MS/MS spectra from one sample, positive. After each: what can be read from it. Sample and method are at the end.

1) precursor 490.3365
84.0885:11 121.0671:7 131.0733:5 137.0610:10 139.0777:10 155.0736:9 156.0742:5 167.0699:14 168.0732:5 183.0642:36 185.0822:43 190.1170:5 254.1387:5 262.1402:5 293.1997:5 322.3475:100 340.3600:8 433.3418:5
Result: Ion formula probably C25H48NO8+. tR 8.4 min.
Fragment ions: 322.3475: C22H44N+ loss of C3H4O8; 254.1387: C13H20NO4+; 183.0642: C9H11O4+; 167.0699: C9H11O3+
Chance of each structure for C25H44O8 [M+NH4]+: 2,2-bis(octanoyloxymethyl)heptanedioic acid, CCCCCCCC(=O)OCC(CCCCC(=O)O)(COC(=O)CCCCCCC)C(=O)O: 14%; CCCCCCCC(=O)OCOC(=O)C(CCCCC(=O)O)COC(=O)CCCCCCC: 4%; other: 82%

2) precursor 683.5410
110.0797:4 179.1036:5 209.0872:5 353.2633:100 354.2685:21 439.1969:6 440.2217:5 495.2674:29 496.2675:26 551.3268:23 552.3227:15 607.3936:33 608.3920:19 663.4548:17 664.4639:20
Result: Ion formula C38H76NaO8+; adduct and structure open. This scan alone may not settle the call. Some main peaks are unassigned, so the spectrum may be mixed. tR 8.4 min.

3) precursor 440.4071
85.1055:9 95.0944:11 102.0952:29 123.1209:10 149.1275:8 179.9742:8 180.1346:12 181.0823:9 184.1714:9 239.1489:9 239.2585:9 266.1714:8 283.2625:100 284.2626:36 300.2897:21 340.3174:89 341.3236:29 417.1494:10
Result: Ion formula probably C27H54NO3+. This scan alone may not settle the call. tR 8.0 min.
Fragment ions: 340.3174: C21H42NO2+ loss of C6H12O; 300.2897: C18H38NO2+ loss of C9H16O; 283.2625: C18H35O2+ loss of C9H19NO

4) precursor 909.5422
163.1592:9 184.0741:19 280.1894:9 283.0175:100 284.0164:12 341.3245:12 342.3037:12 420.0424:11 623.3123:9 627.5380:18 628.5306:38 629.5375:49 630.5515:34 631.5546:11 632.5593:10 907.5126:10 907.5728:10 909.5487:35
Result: C47H83NaO13P+; most likely C47H83O13P as [M+Na]+. No structure assigned. Class: Glycerophospholipids. tR 7.9 min.
Fragment ions: 909.5487: C47H83NaO13P+ precursor; 627.5380: C41H71O4+; 283.0175: C6H13NaO9P+

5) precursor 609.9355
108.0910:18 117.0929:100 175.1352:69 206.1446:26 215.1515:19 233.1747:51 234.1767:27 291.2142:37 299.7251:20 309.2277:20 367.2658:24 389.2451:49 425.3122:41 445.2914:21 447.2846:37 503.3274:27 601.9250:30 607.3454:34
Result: No formula scored well. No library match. tR 8.4 min.

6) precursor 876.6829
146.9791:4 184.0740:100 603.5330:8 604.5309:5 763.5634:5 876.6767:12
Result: C52H95NO7P+; most likely C52H94NO7P as [M+H]+. No structure assigned. Class: Glycerophospholipids. tR 8.2 min.
Fragment ions: 763.5634: C45H80O7P+ loss of C7H15N; 604.5309: C38H70NO4+; 603.5330: C39H71O4+

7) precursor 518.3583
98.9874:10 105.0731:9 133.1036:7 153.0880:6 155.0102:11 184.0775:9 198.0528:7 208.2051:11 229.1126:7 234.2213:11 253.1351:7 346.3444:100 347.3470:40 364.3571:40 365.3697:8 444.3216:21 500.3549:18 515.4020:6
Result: C27H53NO6P+; most likely C27H52NO6P as [M+H]+. No structure assigned. Class: Glycerophospholipids. tR 7.9 min.
Fragment ions: 444.3216: C24H47NO4P+ loss of C3H6O2; 364.3571: C24H46NO+ loss of C3H7O5P; 346.3444: C24H44N+ loss of C3H9O6P; 234.2213: C16H28N+; 208.2051: C14H26N+; 155.0102: C3H8O5P+

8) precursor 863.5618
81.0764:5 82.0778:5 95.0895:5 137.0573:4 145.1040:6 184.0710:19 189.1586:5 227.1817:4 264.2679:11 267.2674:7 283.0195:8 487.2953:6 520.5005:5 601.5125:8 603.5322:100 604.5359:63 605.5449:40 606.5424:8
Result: C45H84O13P+; most likely C45H83O13P as [M+H]+. No structure assigned. tR 8.2 min.
Fragment ions: 603.5322: C39H71O4+; 283.0195: C8H12O9P+; 267.2674: C18H35O+

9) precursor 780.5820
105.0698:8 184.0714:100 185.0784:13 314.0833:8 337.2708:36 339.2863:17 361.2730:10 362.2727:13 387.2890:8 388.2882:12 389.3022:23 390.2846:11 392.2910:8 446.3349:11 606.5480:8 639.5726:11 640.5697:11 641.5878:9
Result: Ion formula probably C45H83NO7P+. tR 7.9 min.
Fragment ions: 641.5878: C43H77O3+ loss of C2H6NO4P; 639.5726: C43H75O3+ loss of C2H8NO4P; 446.3349: C24H49NO4P+; 389.3022: C25H41O3+; 387.2890: C25H39O3+; 361.2730: C23H37O3+; 339.2863: C21H39O3+; 337.2708: C21H37O3+; 184.0714: C5H15NO4P+; 105.0698: C8H9+

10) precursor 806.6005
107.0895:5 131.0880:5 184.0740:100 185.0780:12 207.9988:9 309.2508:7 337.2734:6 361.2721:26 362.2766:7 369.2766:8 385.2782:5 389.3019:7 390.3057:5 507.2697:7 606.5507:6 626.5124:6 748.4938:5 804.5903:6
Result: Ion formula probably C47H85NO7P+. tR 8.0 min.
Fragment ions: 389.3019: C25H41O3+; 361.2721: C23H37O3+; 337.2734: C21H37O3+; 207.9988: C5H7NO6P+

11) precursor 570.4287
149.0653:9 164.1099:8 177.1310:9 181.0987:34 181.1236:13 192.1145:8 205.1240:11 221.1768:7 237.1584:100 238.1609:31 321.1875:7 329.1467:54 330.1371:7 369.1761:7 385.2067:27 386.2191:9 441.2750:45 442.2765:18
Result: No formula scored well. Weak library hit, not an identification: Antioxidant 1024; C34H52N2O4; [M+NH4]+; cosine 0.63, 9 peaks. tR 7.9 min.

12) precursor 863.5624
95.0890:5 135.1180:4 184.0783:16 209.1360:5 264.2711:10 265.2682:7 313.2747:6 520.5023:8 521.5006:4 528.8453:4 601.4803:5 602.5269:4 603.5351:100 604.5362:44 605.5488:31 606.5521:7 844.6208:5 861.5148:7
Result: C45H84O13P+; most likely C45H83O13P as [M+H]+. No structure assigned. tR 7.7 min.
Fragment ions: 605.5488: C39H73O4+; 603.5351: C39H71O4+; 601.4803: C38H65O5+; 313.2747: C19H37O3+

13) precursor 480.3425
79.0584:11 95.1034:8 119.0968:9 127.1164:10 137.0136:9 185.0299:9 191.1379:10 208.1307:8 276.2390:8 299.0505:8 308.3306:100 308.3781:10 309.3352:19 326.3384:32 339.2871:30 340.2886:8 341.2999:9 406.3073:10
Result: Ion formula probably C24H51NO6P+. tR 8.0 min.
Fragment ions: 406.3073: C21H45NO4P+ loss of C3H6O2; 339.2871: C21H39O3+ loss of C3H12NO3P; 326.3384: C21H44NO+ loss of C3H7O5P; 308.3306: C21H42N+ loss of C3H9O6P

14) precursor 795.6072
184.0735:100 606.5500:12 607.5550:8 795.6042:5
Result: A weak lead: PC O-38:5, C46H84NO7P, [M+H]+. The selected precursor is its M+1 isotope peak. tR 8.2 min.

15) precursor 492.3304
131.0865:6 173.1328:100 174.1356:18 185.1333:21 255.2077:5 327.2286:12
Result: C28H46NO6+; most likely C28H42O6 as [M+NH4]+. No structure assigned. Class: Prenol lipids. tR 8.3 min.
Fragment ions: 327.2286: C22H31O2+ loss of C6H15NO4; 185.1333: C14H17+; 173.1328: C13H17+; 131.0865: C10H11+
Chance of each structure for C28H42O6 [M+NH4]+: CC(=O)OCCOCCOCCOC(=O)C1(C)CCCC2(C)c3ccc(C(C)C)cc3CCC12 (in silico): 16%; COC(=O)CCOCCOCCOC(=O)C1(C)CCCC2(C)c3ccc(C(C)C)cc3CCC12 (in silico): 3%; other: 81%

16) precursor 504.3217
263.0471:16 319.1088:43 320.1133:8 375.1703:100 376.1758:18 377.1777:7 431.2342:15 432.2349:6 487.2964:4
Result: Tentatively CC(C)(C)c1cc2c(c(C(C)(C)C)c1)OP(=O)(O)Oc1c(cc(C(C)(C)C)cc1C(C)(C)C)C2 (C29H43O4P, [M+NH4]+). tR 8.1 min.
Fragment ions: 487.2964: C29H44O4P+ loss of NH3; 431.2342: C25H36O4P+ loss of C4H11N; 375.1703: C21H28O4P+ loss of C8H19N; 319.1088: C17H20O4P+ loss of C12H27N
Chance of each structure for C29H43O4P [M+NH4]+: CC(C)(C)c1cc2c(c(C(C)(C)C)c1)OP(=O)(O)Oc1c(cc(C(C)(C)C)cc1C(C)(C)C)C2: 60%; other: 40%

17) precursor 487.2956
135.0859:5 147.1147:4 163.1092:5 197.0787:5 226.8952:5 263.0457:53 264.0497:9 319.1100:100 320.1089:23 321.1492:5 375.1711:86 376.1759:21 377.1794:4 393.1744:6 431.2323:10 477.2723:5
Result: Tentatively CC(C)(C)c1cc2c(c(C(C)(C)C)c1)OP(=O)(O)Oc1c(cc(C(C)(C)C)cc1C(C)(C)C)C2 (C29H43O4P, [M+H]+). tR 8.2 min.
Fragment ions: 431.2323: C25H36O4P+ loss of C4H8; 375.1711: C21H28O4P+ loss of C8H16; 319.1100: C17H20O4P+ loss of C12H24; 263.0457: C13H12O4P+
Chance of each structure for C29H43O4P [M+H]+: CC(C)(C)c1cc2c(c(C(C)(C)C)c1)OP(=O)(O)Oc1c(cc(C(C)(C)C)cc1C(C)(C)C)C2: 55%; other: 45%

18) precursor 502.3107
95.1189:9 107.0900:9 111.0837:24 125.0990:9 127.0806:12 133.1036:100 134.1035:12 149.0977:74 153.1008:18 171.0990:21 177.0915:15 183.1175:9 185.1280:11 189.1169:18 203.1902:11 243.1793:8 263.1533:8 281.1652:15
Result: Ion formula probably C29H44NO6+. This scan alone may not settle the call. Some main peaks are unassigned, so the spectrum may be mixed. tR 8.0 min.

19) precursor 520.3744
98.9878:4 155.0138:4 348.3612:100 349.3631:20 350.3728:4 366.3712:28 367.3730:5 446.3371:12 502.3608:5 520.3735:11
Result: Probably LPE O-22:2, C27H54NO6P, as [M+H]+. tR 8.4 min.
Fragment ions: 520.3735: C27H55NO6P+ precursor; 502.3608: C27H53NO5P+ loss of H2O; 446.3371: C24H49NO4P+ loss of C3H6O2; 366.3712: C24H48NO+ loss of C3H7O5P; 348.3612: C24H46N+ loss of C3H9O6P

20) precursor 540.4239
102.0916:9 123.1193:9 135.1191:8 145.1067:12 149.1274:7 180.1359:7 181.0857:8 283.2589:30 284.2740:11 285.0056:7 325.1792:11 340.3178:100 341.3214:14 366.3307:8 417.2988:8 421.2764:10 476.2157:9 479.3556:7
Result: Ion formula probably C31H58NO6+. tR 8.2 min.
Fragment ions: 340.3178: C21H42NO2+; 181.0857: C10H13O3+; 102.0916: C5H12NO+

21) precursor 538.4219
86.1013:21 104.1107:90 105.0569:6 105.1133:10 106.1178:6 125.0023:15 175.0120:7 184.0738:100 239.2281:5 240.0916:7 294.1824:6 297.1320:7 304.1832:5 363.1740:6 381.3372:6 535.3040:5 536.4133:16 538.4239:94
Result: Ion formula C28H61NO6P+; adduct and structure open. This scan alone may not settle the call. tR 8.4 min.

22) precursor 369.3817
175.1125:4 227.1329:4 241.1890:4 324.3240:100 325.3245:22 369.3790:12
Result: Likely Stearamidopropyl dimethylamine, CCCCCCCCCCCCCCCCCC(=O)NCCCN(C)C or a close isomer (C23H48N2O, [M+H]+). This scan alone may not settle the call. tR 8.1 min.
Fragment ions: 369.3790: C23H49N2O+ precursor; 324.3240: C21H42NO+ loss of C2H7N
Chance of each structure for C23H48N2O [M+H]+: Stearamidopropyl dimethylamine, CCCCCCCCCCCCCCCCCC(=O)NCCCN(C)C: 73%; N-[3-(dimethylamino)propyl]-16-methylheptadecanamide, CC(C)CCCCCCCCCCCCCCC(=O)NCCCN(C)C: 3%; other: 24%

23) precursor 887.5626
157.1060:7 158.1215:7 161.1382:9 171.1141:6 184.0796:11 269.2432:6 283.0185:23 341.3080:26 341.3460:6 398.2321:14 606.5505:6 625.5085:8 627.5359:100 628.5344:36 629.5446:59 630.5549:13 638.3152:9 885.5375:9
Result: Probably PI 38:4, C47H83O13P, as [M+H]+. tR 8.2 min.
Fragment ions: 627.5359: C41H71O4+; 283.0185: C8H12O9P+

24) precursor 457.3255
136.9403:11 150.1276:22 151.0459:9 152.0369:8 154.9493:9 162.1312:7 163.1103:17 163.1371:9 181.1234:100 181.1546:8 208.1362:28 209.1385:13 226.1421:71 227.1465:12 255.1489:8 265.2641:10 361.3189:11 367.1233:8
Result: Fragments with one fitting formula: 150.1276 C10H16N+. No formula scored well. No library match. tR 7.8 min.

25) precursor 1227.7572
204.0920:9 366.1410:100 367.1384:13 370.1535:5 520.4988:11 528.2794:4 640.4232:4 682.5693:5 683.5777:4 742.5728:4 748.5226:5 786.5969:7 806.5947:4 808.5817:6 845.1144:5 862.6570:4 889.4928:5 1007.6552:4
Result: C60H111N2O23+; most likely C60H110N2O23 as [M+H]+. No structure assigned. Class: Sphingolipids. tR 8.0 min.
Fragment ions: 862.6570: C47H92NO12+; 808.5817: C42H82NO13+; 806.5947: C43H84NO12+; 748.5226: C39H74NO12+; 367.1384: C18H23O8+
Chance of each structure for C60H110N2O23 [M+H]+: Gb4Cer d18:1/16:0, CCCCCCCCCCCCCC=CC(O)C(COC1OC(CO)C(OC2OC(CO)C(OC3OC(CO)C(O)C(OC4OC(CO)C(O)C(O)C4NC(C)=O)C3O)C(O)C2O)C(O)C1O)NC(=O)CCCCCCCCCCCCCCC: 14%; GA1 d18:1/16:0, CCCCCCCCCCCCCC=CC(O)C(COC1OC(CO)C(OC2OC(CO)C(OC3OC(CO)C(O)C(OC4OC(CO)C(O)C(O)C4O)C3NC(C)=O)C(O)C2O)C(O)C1O)NC(=O)CCCCCCCCCCCCCCC: 10%; GA1 d20:0/14:1, CCCCC=CCCCCCCCC(=O)NC(COC1OC(CO)C(OC2OC(CO)C(OC3OC(CO)C(O)C(OC4OC(CO)C(O)C(O)C4O)C3NC(C)=O)C(O)C2O)C(O)C1O)C(O)CCCCCCCCCCCCCCCCC: 6%; GA1 d18:0/28:5, CCCCCCC=CCCCCCCCC(=O)NC(COC1OC(CO)C(OC2OC(CO)C(OC3OC(CO)C(O)C(OC4OC(CO)C(O)C(O)C4O)C3NC(C)=O)C(O)C2O)C(O)C1O)C(O)CCCCCCCCCCCCCCC: 6%; GA1 d18:0/32:6, CCCCCCCCCC=CCCCCC(=O)NC(COC1OC(CO)C(OC2OC(CO)C(OC3OC(CO)C(O)C(OC4OC(CO)C(O)C(O)C4O)C3NC(C)=O)C(O)C2O)C(O)C1O)C(O)CCCCCCCCCCCCCCC: 6%; other: 58%

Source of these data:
Source: Homo sapiens
MS platform: maXis
Sample: extract: ethyl acetate and methanol; material: sputum; method: Bruker maXis Impact II, C18 reversed-phase LC-MS/MS; clinical group: cystic fibrosis
Study: Longitudinal CF Sputum Samples
Tags: Cystic Fibrosis
Accession: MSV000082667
